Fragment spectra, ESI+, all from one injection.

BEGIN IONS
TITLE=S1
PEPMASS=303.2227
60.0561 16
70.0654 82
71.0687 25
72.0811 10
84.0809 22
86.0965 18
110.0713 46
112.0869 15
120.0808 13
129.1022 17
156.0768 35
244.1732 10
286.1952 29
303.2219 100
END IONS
Neutral losses: NH3 to 286.1952. Low-mass fragments fit 129.1022 C6H13N2O+, 112.0869 C5H10N3+, 86.0965 C5H12N+, 84.0809 C5H10N+, 70.0654 C4H8N+. Possible markers: 86.0965 (leucine or isoleucine immonium), 84.0809 (lysine or pipecolate immonium), 70.0654 (proline immonium). No formula scored well. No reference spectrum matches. Observed at 0.7 min.

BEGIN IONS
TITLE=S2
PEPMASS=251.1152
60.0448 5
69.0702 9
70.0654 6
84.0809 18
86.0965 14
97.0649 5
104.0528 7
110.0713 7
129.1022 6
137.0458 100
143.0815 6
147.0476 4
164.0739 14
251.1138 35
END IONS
Tentative composition C11H15N4O3+. This scan alone may not settle the call. Observed at 0.8 min.

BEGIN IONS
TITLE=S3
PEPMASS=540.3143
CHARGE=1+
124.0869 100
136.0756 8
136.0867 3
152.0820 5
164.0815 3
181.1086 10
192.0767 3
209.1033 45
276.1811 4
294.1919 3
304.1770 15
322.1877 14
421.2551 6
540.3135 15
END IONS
Assigned ions: 304.1770 C15H22N5O2+, 209.1033 C9H13N4O2+, 124.0869 C6H10N3+. C24H42N7O7+; most likely C24H41N7O7 as [M+H]+. No structure assigned. Class: Polypeptides. Observed at 0.8 min.

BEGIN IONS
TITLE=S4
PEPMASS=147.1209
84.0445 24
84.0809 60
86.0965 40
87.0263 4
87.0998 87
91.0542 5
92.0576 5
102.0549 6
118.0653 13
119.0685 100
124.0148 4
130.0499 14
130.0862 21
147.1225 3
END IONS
Neutral losses: C2H4O2 to 87.0998. Composition C7H16NO2+; not identified further. What was isolated is the M+1 isotope of that ion. Observed at 0.8 min.

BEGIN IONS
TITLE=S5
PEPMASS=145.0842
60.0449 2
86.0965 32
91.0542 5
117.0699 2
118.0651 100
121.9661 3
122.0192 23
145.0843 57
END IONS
No formula scored well. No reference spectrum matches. Observed at 0.8 min.

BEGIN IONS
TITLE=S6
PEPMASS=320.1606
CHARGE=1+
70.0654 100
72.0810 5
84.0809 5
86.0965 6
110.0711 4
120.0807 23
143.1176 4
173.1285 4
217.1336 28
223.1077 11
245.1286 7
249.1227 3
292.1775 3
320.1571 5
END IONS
Main product ions: 217.1336 C13H17N2O+, 70.0654 C4H8N+. [M+H]+ of C16H21N3O4; probably Pro-Phe-Gly, O=C(O)CNC(=O)C(Cc1ccccc1)NC(=O)C1CCCN1 or a near isomer. Class: Polypeptides. Observed at 0.9 min.
Chance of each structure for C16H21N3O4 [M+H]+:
  Pro-Phe-Gly, O=C(O)CNC(=O)C(Cc1ccccc1)NC(=O)C1CCCN1 76%
  something else 24%

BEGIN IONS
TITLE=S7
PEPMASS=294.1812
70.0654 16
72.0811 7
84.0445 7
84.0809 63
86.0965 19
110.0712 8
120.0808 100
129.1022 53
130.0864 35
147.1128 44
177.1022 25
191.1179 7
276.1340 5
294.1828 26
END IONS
Peaks explained: 120.0808 C8H10N+, 84.0809 C5H10N+. Tentatively phenylalanyllysine, NCCCCC(NC(=O)C(N)Cc1ccccc1)C(=O)O or a related isomer (C15H23N3O3, [M+H]+). Class: Carboxylic acids and derivatives. Observed at 0.9 min.
Chance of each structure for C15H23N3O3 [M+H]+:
  phenylalanyllysine, NCCCCC(NC(=O)C(N)Cc1ccccc1)C(=O)O 41%
  something else 59%

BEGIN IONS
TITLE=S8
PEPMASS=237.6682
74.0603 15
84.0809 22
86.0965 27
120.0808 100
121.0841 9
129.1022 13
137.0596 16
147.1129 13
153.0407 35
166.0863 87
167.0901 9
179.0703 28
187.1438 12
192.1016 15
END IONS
No formula scored well. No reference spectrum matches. Observed at 0.9 min.

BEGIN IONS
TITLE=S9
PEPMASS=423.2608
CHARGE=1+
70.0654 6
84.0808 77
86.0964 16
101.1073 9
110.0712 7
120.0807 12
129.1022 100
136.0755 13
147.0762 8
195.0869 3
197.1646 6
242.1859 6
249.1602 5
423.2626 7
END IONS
Fragment formulas: 129.1022 C6H13N2O+, 84.0808 C5H10N+. Tentatively Lys-Leu-Tyr, CC(C)CC(NC(=O)C(N)CCCCN)C(=O)NC(Cc1ccc(O)cc1)C(=O)O or a related isomer (C21H34N4O5, [M+H]+). Class: Polypeptides. Observed at 0.9 min.
Chance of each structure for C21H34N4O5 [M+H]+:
  Lys-Leu-Tyr, CC(C)CC(NC(=O)C(N)CCCCN)C(=O)NC(Cc1ccc(O)cc1)C(=O)O 24%
  Lys-Ile-Tyr, CCC(C)C(NC(=O)C(N)CCCCN)C(=O)NC(Cc1ccc(O)cc1)C(=O)O 13%
  Leu-Lys-Tyr, CC(C)CC(N)C(=O)NC(CCCCN)C(=O)NC(Cc1ccc(O)cc1)C(=O)O 11%
  something else 52%

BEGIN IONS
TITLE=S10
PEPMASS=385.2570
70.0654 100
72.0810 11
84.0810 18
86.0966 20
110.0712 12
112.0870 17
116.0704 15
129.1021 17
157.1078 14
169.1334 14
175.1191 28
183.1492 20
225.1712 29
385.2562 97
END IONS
Assigned ions: 225.1712 C11H21N4O+, 183.1492 C10H19N2O+, 175.1191 C6H15N4O2+, 86.0966 C5H12N+, 84.0810 C5H10N+, 70.0654 C4H8N+. C17H33N6O4+; most likely C17H32N6O4 as [M+H]+. No structure assigned. Observed at 0.9 min.

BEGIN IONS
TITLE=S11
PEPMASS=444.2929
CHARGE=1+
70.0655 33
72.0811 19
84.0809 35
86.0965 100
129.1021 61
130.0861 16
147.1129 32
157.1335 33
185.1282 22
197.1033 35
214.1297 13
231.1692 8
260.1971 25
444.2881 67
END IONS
Low-mass fragments fit 157.1335 C8H17N2O+, 129.1021 C6H13N2O+, 86.0965 C5H12N+, 84.0809 C5H10N+, 70.0655 C4H8N+. Possible markers: 86.0965 (leucine or isoleucine immonium), 84.0809 (lysine or pipecolate immonium), 70.0655 (proline immonium). No formula scored well. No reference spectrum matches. Observed at 0.9 min.

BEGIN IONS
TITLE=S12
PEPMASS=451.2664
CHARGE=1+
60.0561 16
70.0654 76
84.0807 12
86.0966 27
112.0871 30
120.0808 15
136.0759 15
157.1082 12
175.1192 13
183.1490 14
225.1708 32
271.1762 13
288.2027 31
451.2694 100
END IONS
Tentative formulas, best first: C21H35N6O5+, score 0.63. The first would be C21H34N6O5 as [M+H]+. Under C21H35N6O5+: fragments: 288.2027 C12H26N5O3+, 225.1708 C11H21N4O+, 112.0871 C5H10N3+, 70.0654 C4H8N+. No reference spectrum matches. Observed at 1.0 min.

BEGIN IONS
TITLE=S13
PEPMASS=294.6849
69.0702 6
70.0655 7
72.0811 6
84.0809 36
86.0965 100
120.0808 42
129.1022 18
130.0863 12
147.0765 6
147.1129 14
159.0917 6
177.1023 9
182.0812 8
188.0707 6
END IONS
Low-mass fragments fit 86.0965 C5H12N+, 84.0809 C5H10N+, 72.0811 C4H10N+, 70.0655 C4H8N+, 69.0702 C5H9+. Possible markers: 86.0965 (leucine or isoleucine immonium), 84.0809 (lysine or pipecolate immonium). No formula scored well. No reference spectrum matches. Observed at 1.0 min.

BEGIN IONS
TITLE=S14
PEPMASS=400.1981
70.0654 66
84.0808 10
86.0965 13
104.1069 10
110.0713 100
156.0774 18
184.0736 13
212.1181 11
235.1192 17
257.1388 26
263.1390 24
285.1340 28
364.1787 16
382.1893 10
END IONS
Peaks explained: 285.1340 C15H17N4O2+, 257.1388 C14H17N4O+, 110.0713 C5H8N3+, 70.0654 C4H8N+. Tentatively NC(Cc1cnc[nH]1)C(=O)NC(Cc1ccccc1)C(=O)N1CCCC1C(=O)O or a related isomer (C20H25N5O4, [M+H]+). Class: Carboxylic acids and derivatives. Observed at 1.0 min.
Chance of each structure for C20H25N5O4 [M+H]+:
  NC(Cc1cnc[nH]1)C(=O)NC(Cc1ccccc1)C(=O)N1CCCC1C(=O)O 40%
  something else 60%

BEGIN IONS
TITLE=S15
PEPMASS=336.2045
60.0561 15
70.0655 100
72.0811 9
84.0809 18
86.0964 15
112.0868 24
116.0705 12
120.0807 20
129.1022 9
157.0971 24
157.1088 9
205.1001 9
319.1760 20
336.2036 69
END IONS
Tentative formulas, best first: C16H26N5O3+, score 0.57; C19H27N3NaO+, score 0.10. The first would be C16H25N5O3 as [M+H]+. Under C16H26N5O3+: assigned ions: 157.0971 C7H13N2O2+, 120.0807 C8H10N+, 112.0868 C5H10N3+, 70.0655 C4H8N+. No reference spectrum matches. Observed at 1.0 min.

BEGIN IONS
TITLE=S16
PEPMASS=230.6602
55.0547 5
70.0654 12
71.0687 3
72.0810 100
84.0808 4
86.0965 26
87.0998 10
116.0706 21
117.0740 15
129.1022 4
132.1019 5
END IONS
No formula scored well. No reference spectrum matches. Observed at 1.0 min.

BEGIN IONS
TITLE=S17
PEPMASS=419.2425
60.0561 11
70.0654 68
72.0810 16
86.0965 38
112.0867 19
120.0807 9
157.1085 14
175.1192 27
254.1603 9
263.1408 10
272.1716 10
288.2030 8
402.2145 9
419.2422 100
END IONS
Peaks explained: 175.1192 C6H15N4O2+, 86.0965 C5H12N+, 70.0654 C4H8N+. C20H31N6O4+; most likely C20H30N6O4 as [M+H]+. No structure assigned. Observed at 1.1 min.
Chance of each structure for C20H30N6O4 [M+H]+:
  Pro-Arg-Phe, NC(N)=NCCCC(NC(=O)C1CCCN1)C(=O)NC(Cc1ccccc1)C(=O)O 19%
  something else 81%

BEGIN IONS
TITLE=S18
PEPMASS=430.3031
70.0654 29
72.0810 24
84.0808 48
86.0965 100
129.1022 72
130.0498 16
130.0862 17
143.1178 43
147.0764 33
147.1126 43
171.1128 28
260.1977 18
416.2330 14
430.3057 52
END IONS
Low-mass fragments fit 147.1126 C6H15N2O2+, 143.1178 C7H15N2O+, 129.1022 C6H13N2O+, 86.0965 C5H12N+, 84.0808 C5H10N+. Possible markers: 86.0965 (leucine or isoleucine immonium), 84.0808 (lysine or pipecolate immonium). Tentative formulas, best first: C20H40N5O5+, score 0.18. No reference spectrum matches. Observed at 1.1 min.

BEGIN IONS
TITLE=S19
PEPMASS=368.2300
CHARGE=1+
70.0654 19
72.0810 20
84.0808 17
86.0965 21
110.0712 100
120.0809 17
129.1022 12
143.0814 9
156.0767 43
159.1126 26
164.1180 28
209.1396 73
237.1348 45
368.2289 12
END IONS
Main product ions: 237.1348 C11H17N4O2+, 209.1396 C10H17N4O+, 164.1180 C9H14N3+, 159.1126 C7H15N2O2+, 156.0767 C6H10N3O2+, 110.0712 C5H8N3+. Tentatively CC(C)CC(N)C(=O)NC(Cc1cnc[nH]1)C(=O)NC(C(=O)O)C(C)C or a related isomer (C17H29N5O4, [M+H]+). Observed at 1.1 min.

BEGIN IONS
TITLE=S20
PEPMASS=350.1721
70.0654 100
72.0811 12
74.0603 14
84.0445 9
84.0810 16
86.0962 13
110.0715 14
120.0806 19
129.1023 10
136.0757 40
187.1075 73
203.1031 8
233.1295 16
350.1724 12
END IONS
Peaks explained: 233.1295 C13H17N2O2+, 187.1075 C8H15N2O3+, 136.0757 C8H10NO+, 120.0806 C8H10N+, 84.0810 C5H10N+, 70.0654 C4H8N+. Tentatively Tyr-Pro-Ala, CC(NC(=O)C1CCCN1C(=O)C(N)Cc1ccc(O)cc1)C(=O)O or a related isomer (C17H23N3O5, [M+H]+). Observed at 1.1 min.
Chance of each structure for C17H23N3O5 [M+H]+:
  Tyr-Pro-Ala, CC(NC(=O)C1CCCN1C(=O)C(N)Cc1ccc(O)cc1)C(=O)O 59%
  something else 41%

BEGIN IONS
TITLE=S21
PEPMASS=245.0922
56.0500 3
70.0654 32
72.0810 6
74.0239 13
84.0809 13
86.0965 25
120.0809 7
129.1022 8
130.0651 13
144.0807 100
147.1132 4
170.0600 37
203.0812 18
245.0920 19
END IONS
Neutral losses: C2H2O to 203.0812, C2H5NO2 to 170.0600. Tentative formulas, best first: C13H13N2O3+, score 0.75. The first would be C13H12N2O3 as [M+H]+. Under C13H13N2O3+: main product ions: 170.0600 C11H8NO+, 144.0807 C10H10N+, 70.0654 C4H8N+. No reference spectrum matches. Observed at 1.1 min.

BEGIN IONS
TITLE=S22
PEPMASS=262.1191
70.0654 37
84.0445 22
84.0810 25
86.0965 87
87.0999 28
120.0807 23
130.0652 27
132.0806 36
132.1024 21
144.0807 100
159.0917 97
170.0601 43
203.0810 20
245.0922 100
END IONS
Neutral losses: NH3 to 245.0922. Assigned ions: 245.0922 C13H13N2O3+, 170.0601 C11H8NO+, 159.0917 C10H11N2+, 144.0807 C10H10N+, 86.0965 C5H12N+, 70.0654 C4H8N+. [M+H]+ of C13H15N3O3; probably Trp-gly, NC(Cc1c[nH]c2ccccc12)C(=O)NCC(=O)O or a near isomer. Class: Carboxylic acids and derivatives. Observed at 1.1 min.
Chance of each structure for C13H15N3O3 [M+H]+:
  Trp-gly, NC(Cc1c[nH]c2ccccc12)C(=O)NCC(=O)O 76%
  something else 24%

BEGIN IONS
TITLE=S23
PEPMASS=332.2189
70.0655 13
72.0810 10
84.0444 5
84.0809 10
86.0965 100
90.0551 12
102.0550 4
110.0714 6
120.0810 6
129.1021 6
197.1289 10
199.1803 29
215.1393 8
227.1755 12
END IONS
Peaks explained: 227.1755 C12H23N2O2+, 199.1803 C11H23N2O+, 90.0551 C3H8NO2+, 86.0965 C5H12N+, 72.0810 C4H10N+, 70.0655 C4H8N+. C15H30N3O5+; most likely C15H29N3O5 as [M+H]+. No structure assigned. Class: Polypeptides. Observed at 1.1 min.
Chance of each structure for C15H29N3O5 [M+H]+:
  Ile-Ile-Ser, CCC(C)C(N)C(=O)NC(C(=O)NC(CO)C(=O)O)C(C)CC 9%
  Ile-Leu-Ser, CCC(C)C(N)C(=O)NC(CC(C)C)C(=O)NC(CO)C(=O)O 8%
  Leu-Ile-Ser, CCC(C)C(NC(=O)C(N)CC(C)C)C(=O)NC(CO)C(=O)O 7%
  Leu-Leu-Ser, CC(C)CC(N)C(=O)NC(CC(C)C)C(=O)NC(CO)C(=O)O 5%
  something else 71%

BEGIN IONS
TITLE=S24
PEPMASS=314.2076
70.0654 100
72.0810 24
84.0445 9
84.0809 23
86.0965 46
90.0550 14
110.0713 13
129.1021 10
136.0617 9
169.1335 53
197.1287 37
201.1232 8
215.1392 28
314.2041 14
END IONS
Tentatively Pro-Val-Val, CC(C)C(NC(=O)C(NC(=O)C1CCCN1)C(C)C)C(=O)O or a related isomer (C15H27N3O4, [M+H]+). Observed at 1.1 min.
Chance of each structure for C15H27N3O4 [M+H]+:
  Pro-Val-Val, CC(C)C(NC(=O)C(NC(=O)C1CCCN1)C(C)C)C(=O)O 60%
  something else 40%

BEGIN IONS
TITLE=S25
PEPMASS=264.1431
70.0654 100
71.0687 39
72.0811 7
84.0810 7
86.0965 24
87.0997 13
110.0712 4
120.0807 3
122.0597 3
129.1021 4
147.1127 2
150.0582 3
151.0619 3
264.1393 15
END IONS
Tentative composition C14H19N2O3+. What was isolated is the M+1 isotope of that ion. Observed at 1.2 min.

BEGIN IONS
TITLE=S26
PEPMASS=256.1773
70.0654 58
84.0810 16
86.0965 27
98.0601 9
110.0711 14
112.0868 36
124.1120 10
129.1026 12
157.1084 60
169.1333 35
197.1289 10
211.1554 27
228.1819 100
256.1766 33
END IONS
Neutral losses: CO to 228.1819, CH3NO to 211.1554. Assigned ions: 228.1819 C10H22N5O+, 157.1084 C6H13N4O+, 70.0654 C4H8N+. Tentative composition C11H22N5O2+. Class: Carboxylic acids and derivatives. Observed at 1.2 min.

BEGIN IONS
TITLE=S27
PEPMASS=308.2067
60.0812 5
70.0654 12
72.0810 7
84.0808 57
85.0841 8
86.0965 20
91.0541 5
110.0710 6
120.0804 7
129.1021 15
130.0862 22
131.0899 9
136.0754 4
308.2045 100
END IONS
Low-mass fragments fit 130.0862 C6H12NO2+, 129.1021 C6H13N2O+, 86.0965 C5H12N+, 84.0808 C5H10N+, 70.0654 C4H8N+. Possible markers: 86.0965 (leucine or isoleucine immonium), 84.0808 (lysine or pipecolate immonium), 70.0654 (proline immonium). Tentative formulas, best first: C14H30NO6+, score 0.41. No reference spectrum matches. Observed at 1.2 min.

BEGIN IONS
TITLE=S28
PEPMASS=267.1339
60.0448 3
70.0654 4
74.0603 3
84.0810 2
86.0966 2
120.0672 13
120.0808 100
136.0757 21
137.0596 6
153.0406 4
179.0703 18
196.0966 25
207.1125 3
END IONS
Assigned ions: 196.0966 C10H14NO3+, 120.0808 C8H10N+. Tentatively H-Thr-Phe-OH, CC(O)C(N)C(=O)NC(Cc1ccccc1)C(=O)O or a related isomer (C13H18N2O4, [M+H]+). Class: Carboxylic acids and derivatives. Observed at 1.2 min.
Chance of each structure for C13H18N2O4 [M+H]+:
  H-Thr-Phe-OH, CC(O)C(N)C(=O)NC(Cc1ccccc1)C(=O)O 21%
  something else 79%

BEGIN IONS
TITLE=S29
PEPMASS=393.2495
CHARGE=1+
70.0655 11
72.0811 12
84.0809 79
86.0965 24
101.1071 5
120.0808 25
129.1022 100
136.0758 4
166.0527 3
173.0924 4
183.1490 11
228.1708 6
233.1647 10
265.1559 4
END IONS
Assigned ions: 129.1022 C6H13N2O+, 120.0808 C8H10N+, 86.0965 C5H12N+, 84.0809 C5H10N+. [M+H]+ of C20H32N4O4; probably Val-Lys-Phe, CC(C)C(N)C(=O)NC(CCCCN)C(=O)NC(Cc1ccccc1)C(=O)O or a near isomer. Class: Polypeptides. Observed at 1.3 min.
Chance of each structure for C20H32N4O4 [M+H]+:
  Val-Lys-Phe, CC(C)C(N)C(=O)NC(CCCCN)C(=O)NC(Cc1ccccc1)C(=O)O 72%
  something else 28%

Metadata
Source given for the study: environmental samples
Instrument: Q Exactive
Preparation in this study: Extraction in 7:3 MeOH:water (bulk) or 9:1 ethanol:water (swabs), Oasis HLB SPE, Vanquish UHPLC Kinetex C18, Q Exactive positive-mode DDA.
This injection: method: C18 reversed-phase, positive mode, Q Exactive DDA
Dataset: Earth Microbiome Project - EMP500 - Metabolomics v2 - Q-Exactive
